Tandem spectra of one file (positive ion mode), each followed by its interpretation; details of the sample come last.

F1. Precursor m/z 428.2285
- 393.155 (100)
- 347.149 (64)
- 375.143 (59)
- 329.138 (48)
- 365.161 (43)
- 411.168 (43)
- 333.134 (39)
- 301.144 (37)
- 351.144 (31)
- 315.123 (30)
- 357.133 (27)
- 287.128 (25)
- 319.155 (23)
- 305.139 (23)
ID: Likely formula C21H30O8 ([M+NH4]+, ion C21H34NO8+). Eluted at 5.2 min.

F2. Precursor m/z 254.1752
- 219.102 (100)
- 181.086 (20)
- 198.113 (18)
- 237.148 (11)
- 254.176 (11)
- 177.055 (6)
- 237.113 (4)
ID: The ion is C14H24NO3+. This ion alone may not settle the call. Some main peaks are unassigned, so the spectrum may be mixed. Eluted at 7.6 min.

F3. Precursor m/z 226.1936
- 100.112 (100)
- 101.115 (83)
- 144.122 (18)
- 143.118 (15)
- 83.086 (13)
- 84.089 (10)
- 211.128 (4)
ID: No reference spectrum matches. No confident formula. Eluted at 8.4 min.

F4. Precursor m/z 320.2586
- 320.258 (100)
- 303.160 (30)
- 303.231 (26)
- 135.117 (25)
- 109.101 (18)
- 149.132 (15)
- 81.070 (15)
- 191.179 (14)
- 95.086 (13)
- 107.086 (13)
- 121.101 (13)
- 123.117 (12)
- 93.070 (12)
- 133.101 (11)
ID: The ion is C20H34NO2+. Eluted at 6.8 min.

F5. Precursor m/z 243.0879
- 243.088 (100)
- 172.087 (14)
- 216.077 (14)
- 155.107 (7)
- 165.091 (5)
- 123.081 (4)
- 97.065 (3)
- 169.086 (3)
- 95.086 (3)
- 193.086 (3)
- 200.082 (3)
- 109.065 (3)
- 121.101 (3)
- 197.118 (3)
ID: [M+H]+ of C12H10N4O2; probably lumichrome, Cc1cc2nc3[nH]c(=O)[nH]c(=O)c3nc2cc1C or a near isomer. Eluted at 5.2 min.

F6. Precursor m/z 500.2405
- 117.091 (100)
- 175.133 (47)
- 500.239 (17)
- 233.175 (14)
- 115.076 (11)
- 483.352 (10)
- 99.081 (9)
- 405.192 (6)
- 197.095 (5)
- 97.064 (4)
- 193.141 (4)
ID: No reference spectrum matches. No confident formula. Small ions: 117.091 C6H13O2+, 115.076 C6H11O2+, 99.081 C6H11O+. Eluted at 7.6 min.

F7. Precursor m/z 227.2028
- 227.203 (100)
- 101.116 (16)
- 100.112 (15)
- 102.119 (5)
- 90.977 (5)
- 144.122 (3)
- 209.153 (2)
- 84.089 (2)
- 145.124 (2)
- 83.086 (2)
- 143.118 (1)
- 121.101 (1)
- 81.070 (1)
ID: Best ion formula, uncertain: C13H25N2O+. The selected precursor is its M+2 isotope peak. Eluted at 8.4 min.

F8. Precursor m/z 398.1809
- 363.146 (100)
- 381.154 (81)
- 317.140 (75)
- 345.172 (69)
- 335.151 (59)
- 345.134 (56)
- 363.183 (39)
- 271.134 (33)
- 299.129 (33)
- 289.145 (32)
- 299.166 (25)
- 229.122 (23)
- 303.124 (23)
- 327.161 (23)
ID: Likely formula C19H24O8 ([M+NH4]+, ion C19H28NO8+). Eluted at 5.2 min.

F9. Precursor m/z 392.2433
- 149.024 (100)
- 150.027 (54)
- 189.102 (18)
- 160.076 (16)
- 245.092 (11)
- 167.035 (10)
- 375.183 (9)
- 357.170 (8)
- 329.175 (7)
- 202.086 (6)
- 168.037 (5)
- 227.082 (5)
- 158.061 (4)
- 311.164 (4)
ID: Best ion formula, uncertain: C22H34NO5+. Eluted at 6.7 min.

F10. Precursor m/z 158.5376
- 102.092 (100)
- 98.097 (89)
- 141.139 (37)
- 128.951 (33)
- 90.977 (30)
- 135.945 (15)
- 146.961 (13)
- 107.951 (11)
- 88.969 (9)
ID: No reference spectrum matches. No confident formula. Eluted at 9.1 min.

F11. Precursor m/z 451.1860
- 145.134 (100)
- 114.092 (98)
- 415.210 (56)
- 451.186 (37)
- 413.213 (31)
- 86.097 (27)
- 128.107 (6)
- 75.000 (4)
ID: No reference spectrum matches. No confident formula. Neutral losses: HCl to 415.210. Small ions: 145.134 C7H17N2O+, 114.092 C6H12NO+, 86.097 C5H12N+. Possible markers: 86.097 (leucine or isoleucine immonium). Eluted at 8.6 min.

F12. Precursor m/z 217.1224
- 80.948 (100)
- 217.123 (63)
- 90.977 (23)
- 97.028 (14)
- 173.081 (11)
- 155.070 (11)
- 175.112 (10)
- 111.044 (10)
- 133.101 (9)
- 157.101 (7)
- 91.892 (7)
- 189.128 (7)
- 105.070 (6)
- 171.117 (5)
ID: Best ion formula, uncertain: C14H17O2+. Some main peaks are unassigned, so the spectrum may be mixed. Eluted at 9.6 min.

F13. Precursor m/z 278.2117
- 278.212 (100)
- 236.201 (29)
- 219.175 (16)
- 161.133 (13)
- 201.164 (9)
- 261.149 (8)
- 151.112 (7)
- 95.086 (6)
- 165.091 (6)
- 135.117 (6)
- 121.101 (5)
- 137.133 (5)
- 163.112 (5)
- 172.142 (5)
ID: Likely formula C17H27NO2 ([M+H]+, ion C17H28NO2+). Eluted at 7.9 min.

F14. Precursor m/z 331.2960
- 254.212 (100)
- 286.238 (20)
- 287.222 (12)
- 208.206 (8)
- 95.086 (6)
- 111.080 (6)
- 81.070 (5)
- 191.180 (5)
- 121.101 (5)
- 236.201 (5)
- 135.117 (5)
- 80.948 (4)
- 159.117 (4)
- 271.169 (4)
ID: Best ion formula, uncertain: C18H39N2O3+. This ion alone may not settle the call. Eluted at 9.9 min.

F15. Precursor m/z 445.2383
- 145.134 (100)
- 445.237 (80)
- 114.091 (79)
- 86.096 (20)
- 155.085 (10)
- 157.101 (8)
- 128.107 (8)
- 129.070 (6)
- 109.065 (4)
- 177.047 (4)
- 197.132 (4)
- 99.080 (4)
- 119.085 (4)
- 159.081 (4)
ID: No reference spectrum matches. No confident formula. Small ions: 145.134 C7H17N2O+, 114.091 C6H12NO+, 86.096 C5H12N+. Possible markers: 86.096 (leucine or isoleucine immonium). Eluted at 7.9 min.

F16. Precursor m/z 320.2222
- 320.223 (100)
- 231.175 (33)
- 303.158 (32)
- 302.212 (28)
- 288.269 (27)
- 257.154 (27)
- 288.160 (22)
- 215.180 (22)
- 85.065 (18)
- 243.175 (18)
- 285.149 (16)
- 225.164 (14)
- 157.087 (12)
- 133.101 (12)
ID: Best ion formula, uncertain: C19H30NO3+. Eluted at 7.7 min.

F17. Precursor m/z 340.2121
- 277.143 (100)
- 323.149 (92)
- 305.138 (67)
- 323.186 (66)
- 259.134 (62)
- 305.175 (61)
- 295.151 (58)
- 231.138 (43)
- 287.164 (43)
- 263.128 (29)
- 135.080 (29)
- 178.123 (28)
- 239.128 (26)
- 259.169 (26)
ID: Best ion formula, uncertain: C18H30NO5+. Eluted at 6.8 min.

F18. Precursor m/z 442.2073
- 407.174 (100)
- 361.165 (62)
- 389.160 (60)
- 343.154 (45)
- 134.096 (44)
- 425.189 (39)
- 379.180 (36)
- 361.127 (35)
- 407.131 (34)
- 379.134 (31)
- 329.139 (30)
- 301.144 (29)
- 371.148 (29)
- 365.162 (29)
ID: The ion is C21H32NO9+. Eluted at 5.5 min.

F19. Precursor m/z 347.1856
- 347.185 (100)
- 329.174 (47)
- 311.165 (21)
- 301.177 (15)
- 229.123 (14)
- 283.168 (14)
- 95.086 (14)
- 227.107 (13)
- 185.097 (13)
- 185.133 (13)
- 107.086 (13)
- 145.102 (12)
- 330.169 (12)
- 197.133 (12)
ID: The ion is C20H27O5+. Eluted at 6.7 min.

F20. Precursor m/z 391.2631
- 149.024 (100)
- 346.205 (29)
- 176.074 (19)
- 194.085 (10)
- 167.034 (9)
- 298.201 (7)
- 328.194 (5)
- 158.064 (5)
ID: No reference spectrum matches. Formula candidates: C19H39N2O4S+, score 0.75. Top candidate: [M+H]+ of C19H38N2O4S. Neutral losses: C2H7N to 346.205. Eluted at 8.0 min.

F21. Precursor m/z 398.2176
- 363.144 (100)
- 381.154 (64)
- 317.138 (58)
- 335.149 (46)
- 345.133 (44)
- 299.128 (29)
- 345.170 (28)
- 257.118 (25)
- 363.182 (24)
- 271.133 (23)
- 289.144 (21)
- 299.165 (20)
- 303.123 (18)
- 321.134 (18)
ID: Likely formula C20H28O7 ([M+NH4]+, ion C20H32NO7+). Eluted at 5.1 min.

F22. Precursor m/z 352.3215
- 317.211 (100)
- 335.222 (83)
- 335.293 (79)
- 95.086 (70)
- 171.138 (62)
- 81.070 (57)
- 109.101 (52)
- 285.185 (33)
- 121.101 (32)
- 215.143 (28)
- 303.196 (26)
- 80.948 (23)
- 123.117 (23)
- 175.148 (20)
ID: The ion is C22H42NO2+. A better scan would help confirm this. Eluted at 9.7 min.

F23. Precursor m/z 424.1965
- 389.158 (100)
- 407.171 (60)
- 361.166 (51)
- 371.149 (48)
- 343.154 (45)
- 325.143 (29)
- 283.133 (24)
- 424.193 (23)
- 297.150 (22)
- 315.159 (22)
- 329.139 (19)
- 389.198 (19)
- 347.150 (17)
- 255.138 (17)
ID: Likely formula C21H26O8 ([M+NH4]+, ion C21H30NO8+). Eluted at 5.6 min.

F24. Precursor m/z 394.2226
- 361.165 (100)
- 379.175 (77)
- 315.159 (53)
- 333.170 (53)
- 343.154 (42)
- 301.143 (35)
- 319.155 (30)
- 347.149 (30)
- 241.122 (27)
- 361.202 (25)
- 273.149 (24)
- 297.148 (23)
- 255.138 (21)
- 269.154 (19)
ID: Best ion formula, uncertain: C21H32NO6+. Eluted at 6.9 min.

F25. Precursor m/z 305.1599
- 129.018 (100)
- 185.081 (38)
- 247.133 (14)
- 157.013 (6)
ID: [M+H]+ of C14H24O7; a weak lead is 1,3-Dibutyl citrate, CCCCOC(=O)CC(O)(CC(=O)OCCCC)C(=O)O or something close to it. Eluted at 8.5 min.

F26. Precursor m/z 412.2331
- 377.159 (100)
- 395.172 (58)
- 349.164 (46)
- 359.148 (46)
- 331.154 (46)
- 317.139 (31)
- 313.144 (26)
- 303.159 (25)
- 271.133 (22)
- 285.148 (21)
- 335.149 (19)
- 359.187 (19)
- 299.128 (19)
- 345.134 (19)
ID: Likely formula C21H30O7 ([M+NH4]+, ion C21H34NO7+). Eluted at 5.9 min.

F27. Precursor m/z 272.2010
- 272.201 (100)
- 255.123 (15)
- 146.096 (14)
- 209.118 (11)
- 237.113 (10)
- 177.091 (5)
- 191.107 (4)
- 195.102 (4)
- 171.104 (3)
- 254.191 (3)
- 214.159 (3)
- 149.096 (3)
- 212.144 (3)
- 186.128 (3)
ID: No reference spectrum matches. No confident formula. Neutral losses: H2O to 254.191. Small ions: 149.096 C10H13O+, 146.096 C10H12N+. Eluted at 5.3 min.

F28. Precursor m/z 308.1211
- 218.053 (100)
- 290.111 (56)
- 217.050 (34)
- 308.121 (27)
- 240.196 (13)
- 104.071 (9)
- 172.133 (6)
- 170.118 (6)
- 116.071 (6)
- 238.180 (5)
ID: Best ion formula, uncertain: C16H19O6+. The selected precursor is its M+1 isotope peak. Eluted at 6.6 min.

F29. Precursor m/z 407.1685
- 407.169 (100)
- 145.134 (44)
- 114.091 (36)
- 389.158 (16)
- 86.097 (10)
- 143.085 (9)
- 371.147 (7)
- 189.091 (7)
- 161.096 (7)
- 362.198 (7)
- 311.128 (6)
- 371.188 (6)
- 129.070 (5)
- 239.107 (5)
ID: Likely metal adduct ion. Eluted at 5.8 min.

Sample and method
Source given for the study: Ocean Environmental Samples
Instrument: Q Exactive
Study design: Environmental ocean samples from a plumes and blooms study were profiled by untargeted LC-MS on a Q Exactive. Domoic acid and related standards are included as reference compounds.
Run details: method: Q Exactive LC-MS
Dataset: 220420 PlumesBlooms EnvMetabOrbi
